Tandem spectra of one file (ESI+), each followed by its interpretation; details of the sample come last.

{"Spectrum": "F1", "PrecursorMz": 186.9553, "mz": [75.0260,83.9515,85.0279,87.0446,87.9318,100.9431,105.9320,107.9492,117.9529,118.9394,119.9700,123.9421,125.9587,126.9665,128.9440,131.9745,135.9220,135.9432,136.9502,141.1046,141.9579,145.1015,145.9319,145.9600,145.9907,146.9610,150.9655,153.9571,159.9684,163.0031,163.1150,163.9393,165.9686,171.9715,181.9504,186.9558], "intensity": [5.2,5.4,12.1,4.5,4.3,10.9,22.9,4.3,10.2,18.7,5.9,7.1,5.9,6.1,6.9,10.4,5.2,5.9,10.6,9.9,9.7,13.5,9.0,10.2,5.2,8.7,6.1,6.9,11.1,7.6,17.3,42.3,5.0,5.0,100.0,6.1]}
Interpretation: Best ion formula, uncertain: C4H5Cl2O4+. This scan alone may not settle the call. Much of the strong signal is not assigned to this ion. RT 655 s.

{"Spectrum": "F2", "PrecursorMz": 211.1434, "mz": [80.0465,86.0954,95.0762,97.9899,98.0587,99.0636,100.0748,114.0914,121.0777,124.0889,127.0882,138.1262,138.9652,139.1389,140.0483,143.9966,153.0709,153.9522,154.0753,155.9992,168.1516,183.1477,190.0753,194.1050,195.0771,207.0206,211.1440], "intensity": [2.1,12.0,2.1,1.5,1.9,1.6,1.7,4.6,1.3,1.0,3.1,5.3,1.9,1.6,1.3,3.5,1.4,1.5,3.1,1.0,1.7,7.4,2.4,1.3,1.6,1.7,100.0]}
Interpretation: Tentatively Cyclo(proline-leucine), CC(C)CC1NC(=O)C2CCCN2C1=O or a related isomer (C11H18N2O2, [M+H]+). RT 654 s.

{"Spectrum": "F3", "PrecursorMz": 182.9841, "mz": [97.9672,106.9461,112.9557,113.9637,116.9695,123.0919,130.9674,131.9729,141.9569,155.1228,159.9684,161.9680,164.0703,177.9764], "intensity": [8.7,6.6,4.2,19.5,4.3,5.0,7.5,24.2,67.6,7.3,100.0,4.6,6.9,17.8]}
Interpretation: Likely inorganic or metal-containing ion. (p = 0.80). RT 635 s.

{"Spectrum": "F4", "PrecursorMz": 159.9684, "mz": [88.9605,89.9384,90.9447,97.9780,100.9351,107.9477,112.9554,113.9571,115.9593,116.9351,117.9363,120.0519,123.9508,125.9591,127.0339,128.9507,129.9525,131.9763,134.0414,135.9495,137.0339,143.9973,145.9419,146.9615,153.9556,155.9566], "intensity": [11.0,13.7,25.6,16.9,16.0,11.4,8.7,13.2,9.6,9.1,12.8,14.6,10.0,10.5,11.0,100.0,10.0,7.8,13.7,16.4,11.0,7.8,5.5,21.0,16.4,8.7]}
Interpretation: Likely inorganic or metal-containing ion. This scan alone may not settle the call. (p = 0.78). RT 649 s.

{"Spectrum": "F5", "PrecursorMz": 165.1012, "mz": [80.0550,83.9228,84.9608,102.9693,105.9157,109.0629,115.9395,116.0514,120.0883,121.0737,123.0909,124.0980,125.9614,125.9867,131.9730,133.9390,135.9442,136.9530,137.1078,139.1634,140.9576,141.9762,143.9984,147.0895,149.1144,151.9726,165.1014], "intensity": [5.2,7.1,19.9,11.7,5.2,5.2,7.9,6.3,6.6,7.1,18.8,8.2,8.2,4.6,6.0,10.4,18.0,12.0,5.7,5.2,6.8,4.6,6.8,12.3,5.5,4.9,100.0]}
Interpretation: Best ion formula, uncertain: C9H13N2O+. This scan alone may not settle the call. RT 627 s.

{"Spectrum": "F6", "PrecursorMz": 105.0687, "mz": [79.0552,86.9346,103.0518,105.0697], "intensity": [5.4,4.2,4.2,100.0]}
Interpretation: Ion formula C8H9+; adduct and structure open. RT 643 s.

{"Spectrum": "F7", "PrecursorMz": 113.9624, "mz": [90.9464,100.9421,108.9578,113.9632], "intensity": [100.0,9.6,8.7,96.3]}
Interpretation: Probably not a sample metabolite as such: iron adduct ion, FeC2H4NO+. This scan alone may not settle the call. (p = 0.92). RT 638 s.

{"Spectrum": "F8", "PrecursorMz": 153.1015, "mz": [82.0497,106.9743,107.0594,109.0209,109.0769,110.0587,115.9065,120.0695,123.0686,123.0894,124.0410,124.0936,128.1108,135.0385,135.0915,136.0962,151.0423,153.1011], "intensity": [1.2,1.1,1.1,2.4,2.7,4.4,1.2,2.0,3.6,7.6,1.9,2.8,2.0,2.0,23.2,3.2,3.8,100.0], "label": ["","","C6H7N2+ loss of C2H6O","","C6H9N2+ loss of C2H4O","C6H8NO+ loss of C2H5N","","","","C7H11N2+ loss of CH2O","","","","","C8H11N2+ loss of H2O","","","C8H13N2O+ precursor"]}
Interpretation: Ion C8H13N2O+, likely [M+H]+ of C8H12N2O; structure open. (p = 0.78). RT 652 s.

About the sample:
Source: Enterococcus faecium
Mass spectrometer: maXis 4G
Sample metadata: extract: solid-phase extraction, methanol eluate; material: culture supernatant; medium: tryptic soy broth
Study: AMG Bloom Attack
MassIVE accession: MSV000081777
